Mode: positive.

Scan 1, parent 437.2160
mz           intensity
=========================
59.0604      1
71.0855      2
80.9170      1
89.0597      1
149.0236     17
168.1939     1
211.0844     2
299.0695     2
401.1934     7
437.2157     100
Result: Likely Tentoxin, CC(C)CC1NC(=O)C(C)N(C)C(=O)CNC(=O)C(=Cc2ccccc2)N(C)C1=O or a close isomer (C22H30N4O4, [M+Na]+). A better scan would help confirm this. Elutes at 270 s.
Candidates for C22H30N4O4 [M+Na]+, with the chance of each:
  Tentoxin, CC(C)CC1NC(=O)C(C)N(C)C(=O)CNC(=O)C(=Cc2ccccc2)N(C)C1=O: 0.75
  none of these: 0.25
Annotated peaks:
  437.2157 precursor
  211.0844 C11H12N2NaO+
  149.0236 C8H5O3+
  71.0855 C5H11+
  59.0604 C2H7N2+

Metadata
Organism or sample type: Alternaria
MS platform: Q Exactive
Study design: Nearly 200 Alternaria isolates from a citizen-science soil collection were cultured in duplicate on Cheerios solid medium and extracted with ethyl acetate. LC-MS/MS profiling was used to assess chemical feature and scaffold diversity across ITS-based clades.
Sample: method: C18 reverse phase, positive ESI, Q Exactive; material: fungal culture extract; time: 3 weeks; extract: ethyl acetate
Dataset: Chemical and Genetic Fungal Diversity
